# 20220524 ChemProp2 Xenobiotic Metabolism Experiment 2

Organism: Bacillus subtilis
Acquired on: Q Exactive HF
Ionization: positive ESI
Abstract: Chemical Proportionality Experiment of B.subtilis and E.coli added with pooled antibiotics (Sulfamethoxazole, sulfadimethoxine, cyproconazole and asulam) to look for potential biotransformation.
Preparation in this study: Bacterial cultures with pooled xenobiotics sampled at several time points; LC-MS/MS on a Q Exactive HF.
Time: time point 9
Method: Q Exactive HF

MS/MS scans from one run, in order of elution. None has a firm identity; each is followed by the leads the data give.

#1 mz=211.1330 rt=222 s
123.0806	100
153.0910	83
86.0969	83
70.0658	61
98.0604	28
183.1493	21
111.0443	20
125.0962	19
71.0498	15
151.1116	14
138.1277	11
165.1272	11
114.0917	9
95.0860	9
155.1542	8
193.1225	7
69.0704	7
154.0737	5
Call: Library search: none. No confident formula. Mass differences fit CH2O2 to 165.1272, C2H4O2 to 151.1116. By mass alone: 165.1272 C11H17O+, 151.1116 C10H15O+, 138.1277 C9H16N+, 125.0962 C8H13O+, 123.0806 C8H11O+, 111.0443 C6H7O2+, 95.0860 C7H11+, 86.0969 C5H12N+.

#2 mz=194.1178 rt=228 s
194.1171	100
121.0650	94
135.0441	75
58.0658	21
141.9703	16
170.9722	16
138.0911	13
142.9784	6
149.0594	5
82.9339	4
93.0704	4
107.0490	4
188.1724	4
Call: Ion C11H16NO2+, likely [M+H]+ of C11H15NO2; structure open.
Assigned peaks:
58.0658 = C3H8N+
93.0704 = C7H9+
121.0650 = C8H9O+ (C3H7NO lost)
135.0441 = C8H7O2+ (C3H9N lost)
138.0911 = C8H12NO+ (C3H4O lost)
149.0594 = C9H9O2+ (C2H7N lost)
194.1171 = precursor

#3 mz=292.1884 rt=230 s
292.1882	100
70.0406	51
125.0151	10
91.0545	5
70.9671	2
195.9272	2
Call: Ion C15H27NNaO3+, likely [M+Na]+ of C15H27NO3; structure open. Another ion of the same compound would help confirm this.
Assigned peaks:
91.0545 = C7H7+
292.1882 = precursor

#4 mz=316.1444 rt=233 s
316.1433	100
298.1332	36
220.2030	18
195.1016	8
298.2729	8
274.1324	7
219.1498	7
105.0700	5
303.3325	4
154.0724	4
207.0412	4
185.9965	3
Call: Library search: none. No confident formula. Mass differences fit H2O to 298.1332. By mass alone: 105.0700 C8H9+.

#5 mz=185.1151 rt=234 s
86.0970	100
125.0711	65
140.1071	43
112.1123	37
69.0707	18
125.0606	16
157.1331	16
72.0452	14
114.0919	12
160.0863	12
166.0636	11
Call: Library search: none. No confident formula. By mass alone: 140.1071 C8H14NO+, 125.0711 C6H9N2O+, 114.0919 C6H12NO+, 112.1123 C7H14N+.

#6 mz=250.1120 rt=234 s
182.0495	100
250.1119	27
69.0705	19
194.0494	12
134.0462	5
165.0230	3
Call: Tentatively N-(3-methylbut-2-enyl)-2-methylsulfanyl-7H-purin-6-amine, CSc1nc(NCC=C(C)C)c2[nH]cnc2n1 (C11H15N5S, [M+H]+).
Assigned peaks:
69.0705 = C5H9+
134.0462 = C5H4N5+
182.0495 = C6H8N5S+ (C5H8 lost)
194.0494 = C7H8N5S+ (C4H8 lost)
250.1119 = precursor
Structure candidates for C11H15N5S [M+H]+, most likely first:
N-(3-methylbut-2-enyl)-2-methylsulfanyl-7H-purin-6-amine, CSc1nc(NCC=C(C)C)c2[nH]cnc2n1, p=62%
not listed, p=38%

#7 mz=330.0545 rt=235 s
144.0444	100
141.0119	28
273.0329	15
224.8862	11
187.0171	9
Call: Likely Indolokine A3, O=C(O)CNC(=O)c1csc(C(=O)c2c[nH]c3ccccc23)n1 (C15H11N3O4S, [M+H]+).
Assigned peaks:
141.0119 = C5H5N2OS+
144.0444 = C9H6NO+ (*C(=O)c1c[nH]c2ccccc12)
273.0329 = C13H9N2O3S+ (C2H3NO lost)
Structure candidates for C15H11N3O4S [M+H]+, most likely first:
Indolokine A3, O=C(O)CNC(=O)c1csc(C(=O)c2c[nH]c3ccccc23)n1, p=75%
not listed, p=25%

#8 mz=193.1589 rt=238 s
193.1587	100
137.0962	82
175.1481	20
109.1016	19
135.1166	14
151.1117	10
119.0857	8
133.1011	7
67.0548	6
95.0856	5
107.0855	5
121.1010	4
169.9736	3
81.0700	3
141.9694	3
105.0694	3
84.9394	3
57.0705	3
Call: Ion C13H21O+, likely [M+H]+ of C13H20O; structure open.
Assigned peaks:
67.0548 = C5H7+
95.0856 = C7H11+ (C6H10O lost)
107.0855 = C8H11+ (C5H10O lost)
109.1016 = C8H13+ (C5H8O lost)
119.0857 = C9H11+ (C4H10O lost)
121.1010 = C9H13+ (C4H8O lost)
133.1011 = C10H13+ (C3H8O lost)
135.1166 = C10H15+ (C3H6O lost)
137.0962 = C9H13O+ (C4H8 lost)
151.1117 = C10H15O+ (C3H6 lost)
175.1481 = C13H19+ (H2O lost)
193.1587 = precursor
Structure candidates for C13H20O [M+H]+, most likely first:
Ionone, CC(=O)C=CC1C(C)=CCCC1(C)C, p=42%
3,5,5-trimethyl-6-(2-methylprop-1-enyl)cyclohex-3-en-1-one, CC(C)=CC1C(=O)CC(C)=CC1(C)C, p=4%
not listed, p=54%

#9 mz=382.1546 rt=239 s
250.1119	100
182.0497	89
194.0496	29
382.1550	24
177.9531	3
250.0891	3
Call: Likely CSc1nc(NCC=C(C)C)c2ncn(C3OC(CO)C(O)C3O)c2n1 (C16H23N5O4S, [M+H]+). Likely class: Purine nucleosides.
Assigned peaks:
182.0497 = C6H8N5S+
194.0496 = C7H8N5S+
250.1119 = C11H16N5S+ (*n1cnc2c(NCC=C(C)C)nc(SC)nc21)
382.1550 = precursor
Structure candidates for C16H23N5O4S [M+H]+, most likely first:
CSc1nc(NCC=C(C)C)c2ncn(C3OC(CO)C(O)C3O)c2n1, p=77%
not listed, p=23%

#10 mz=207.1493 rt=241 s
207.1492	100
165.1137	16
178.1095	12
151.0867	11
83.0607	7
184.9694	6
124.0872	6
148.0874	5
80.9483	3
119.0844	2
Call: Best ion formula, uncertain: C12H19N2O+.

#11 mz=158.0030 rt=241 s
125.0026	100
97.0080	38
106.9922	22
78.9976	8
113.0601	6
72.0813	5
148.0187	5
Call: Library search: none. No confident formula.

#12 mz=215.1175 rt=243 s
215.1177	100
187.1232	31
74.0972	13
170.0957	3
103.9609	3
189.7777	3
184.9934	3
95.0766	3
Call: Best ion formula, uncertain: C13H15N2O+.
Assigned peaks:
170.0957 = C12H12N+ (CH3NO lost)
187.1232 = C12H15N2+ (CO lost)
215.1177 = precursor

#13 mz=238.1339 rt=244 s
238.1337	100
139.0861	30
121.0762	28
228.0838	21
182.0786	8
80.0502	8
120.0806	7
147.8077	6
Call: Composition C15H16N3+; not identified further. A better scan would help confirm this.

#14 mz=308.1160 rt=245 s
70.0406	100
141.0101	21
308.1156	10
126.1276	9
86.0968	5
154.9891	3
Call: Ion C15H19ClN3O2+, likely [M+H]+ of C15H18ClN3O2; structure open.
Assigned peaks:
86.0968 = C5H12N+
126.1276 = C8H16N+
141.0101 = C7H6ClO+
308.1156 = precursor

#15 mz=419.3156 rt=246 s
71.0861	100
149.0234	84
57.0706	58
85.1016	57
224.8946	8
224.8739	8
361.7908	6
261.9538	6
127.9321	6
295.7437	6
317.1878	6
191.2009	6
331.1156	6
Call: Ion C26H43O4+, likely [M+H]+ of C26H42O4; structure open.
Assigned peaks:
57.0706 = C4H9+
71.0861 = C5H11+
85.1016 = C6H13+
149.0234 = C8H5O3+
Structure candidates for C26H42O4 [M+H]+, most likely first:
Diisononyl phthalate, CC(C)CCCCCCOC(=O)c1ccccc1C(=O)OCCCCCCC(C)C, p=30%
Bis(3,5,5-trimethylhexyl) phthalate, CC(CCOC(=O)c1ccccc1C(=O)OCCC(C)CC(C)(C)C)CC(C)(C)C, p=5%
bis(2,4-dimethylheptyl) benzene-1,2-dicarboxylate, CCCC(C)CC(C)COC(=O)c1ccccc1C(=O)OCC(C)CC(C)CCC, p=3%
not listed, p=62%

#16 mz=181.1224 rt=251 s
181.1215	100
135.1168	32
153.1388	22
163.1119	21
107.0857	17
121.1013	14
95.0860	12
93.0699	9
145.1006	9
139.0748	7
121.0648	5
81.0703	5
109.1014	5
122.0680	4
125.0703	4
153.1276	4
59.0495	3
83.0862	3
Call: Tentatively Dihydroactinidiolide, CC1(C)CCCC2(C)OC(=O)C=C12 (C11H16O2, [M+H]+).
Assigned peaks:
59.0495 = C3H7O+
81.0703 = C6H9+
83.0862 = C6H11+ (C5H6O2 lost)
93.0699 = C7H9+ (C4H8O2 lost)
95.0860 = C7H11+ (C4H6O2 lost)
107.0857 = C8H11+ (C3H6O2 lost)
109.1014 = C8H13+ (C3H4O2 lost)
121.0648 = C8H9O+ (C3H8O lost)
121.1013 = C9H13+ (C2H4O2 lost)
135.1168 = C10H15+ (CH2O2 lost)
139.0748 = C8H11O2+ (C3H6 lost)
145.1006 = C11H13+ (2 H2O lost)
153.1276 = C10H17O+ (CO lost)
163.1119 = C11H15O+ (H2O lost)
181.1215 = precursor
Structure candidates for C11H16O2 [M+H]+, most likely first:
Dihydroactinidiolide, CC1(C)CCCC2(C)OC(=O)C=C12, p=58%
2-(3,3-dimethyl-2-bicyclo[2.2.1]heptanylidene)acetic acid, CC1(C)C(=CC(=O)O)C2CCC1C2, p=3%
not listed, p=39%

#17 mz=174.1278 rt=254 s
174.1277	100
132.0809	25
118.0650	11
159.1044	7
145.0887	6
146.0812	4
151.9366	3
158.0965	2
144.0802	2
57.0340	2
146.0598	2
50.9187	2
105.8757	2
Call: Likely 2,2,4-Trimethyl-1,2-dihydroquinoline, CC1=CC(C)(C)Nc2ccccc21 (C12H15N, [M+H]+).
Assigned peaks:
118.0650 = C8H8N+ (C4H8 lost)
132.0809 = C9H10N+ (C3H6 lost)
144.0802 = C10H10N+ (C2H6 lost)
145.0887 = C10H11N+•
158.0965 = C11H12N+ (CH4 lost)
159.1044 = C11H13N+•
174.1277 = precursor
Structure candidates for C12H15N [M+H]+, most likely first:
2,2,4-Trimethyl-1,2-dihydroquinoline, CC1=CC(C)(C)Nc2ccccc21, p=76%
not listed, p=24%

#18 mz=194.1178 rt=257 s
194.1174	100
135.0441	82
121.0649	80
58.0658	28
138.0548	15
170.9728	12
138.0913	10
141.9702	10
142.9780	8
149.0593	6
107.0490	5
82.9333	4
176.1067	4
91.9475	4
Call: Ion C11H16NO2+, likely [M+H]+ of C11H15NO2; structure open.
Assigned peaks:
58.0658 = C3H8N+
107.0490 = C7H7O+ (C4H9NO lost)
121.0649 = C8H9O+ (C3H7NO lost)
135.0441 = C8H7O2+ (C3H9N lost)
138.0548 = C7H8NO2+ (C4H8 lost)
138.0913 = C8H12NO+ (C3H4O lost)
149.0593 = C9H9O2+ (C2H7N lost)
176.1067 = C11H14NO+ (H2O lost)
194.1174 = precursor

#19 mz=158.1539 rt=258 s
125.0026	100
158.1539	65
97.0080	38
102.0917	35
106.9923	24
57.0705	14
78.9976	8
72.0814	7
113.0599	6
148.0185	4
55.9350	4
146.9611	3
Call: Ion C9H20NO+, likely [M+H]+ of C9H19NO; structure open.

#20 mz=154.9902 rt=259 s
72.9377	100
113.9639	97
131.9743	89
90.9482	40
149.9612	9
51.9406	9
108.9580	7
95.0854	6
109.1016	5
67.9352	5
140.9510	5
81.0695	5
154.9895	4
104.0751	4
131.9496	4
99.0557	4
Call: Reads as inorganic or metal-containing ion.

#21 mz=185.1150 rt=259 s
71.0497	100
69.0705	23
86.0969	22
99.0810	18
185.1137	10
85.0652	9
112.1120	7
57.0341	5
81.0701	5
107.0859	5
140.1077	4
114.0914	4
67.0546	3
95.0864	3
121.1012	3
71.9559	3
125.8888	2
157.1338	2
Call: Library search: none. No confident formula. By mass alone: 112.1120 C7H14N+.

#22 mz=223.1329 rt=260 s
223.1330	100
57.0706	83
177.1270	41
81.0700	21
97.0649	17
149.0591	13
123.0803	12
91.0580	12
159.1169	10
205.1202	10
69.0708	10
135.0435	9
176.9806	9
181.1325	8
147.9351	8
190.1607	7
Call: Ion C13H19O3+, likely [M+H]+ of C13H18O3; structure open.
Assigned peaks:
57.0706 = C4H9+
69.0708 = C5H9+
81.0700 = C6H9+
97.0649 = C6H9O+
123.0803 = C8H11O+
135.0435 = C8H7O2+ (C5H12O lost)
149.0591 = C9H9O2+ (C4H10O lost)
159.1169 = C12H15+ (CH2O2 + H2O lost)
177.1270 = C12H17O+ (CH2O2 lost)
223.1330 = precursor

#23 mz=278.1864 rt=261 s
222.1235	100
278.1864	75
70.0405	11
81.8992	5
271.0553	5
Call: Best ion formula, uncertain: C15H24N3O2+.
Assigned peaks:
222.1235 = C11H16N3O2+ (C4H8 lost)
278.1864 = precursor

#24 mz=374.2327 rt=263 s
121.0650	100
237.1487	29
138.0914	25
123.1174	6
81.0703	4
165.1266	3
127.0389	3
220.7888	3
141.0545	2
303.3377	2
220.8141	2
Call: Ion C22H32NO4+, likely [M+H]+ of C22H31NO4; structure open.
Assigned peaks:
121.0650 = C8H9O+
123.1174 = C9H15+
138.0914 = C8H12NO+
237.1487 = C14H21O3+

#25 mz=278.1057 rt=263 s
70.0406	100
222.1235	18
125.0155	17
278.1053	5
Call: Ion C14H17ClN3O+, likely [M+H]+ of C14H16ClN3O; structure open.
Assigned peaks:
125.0155 = C7H6Cl+
278.1053 = precursor
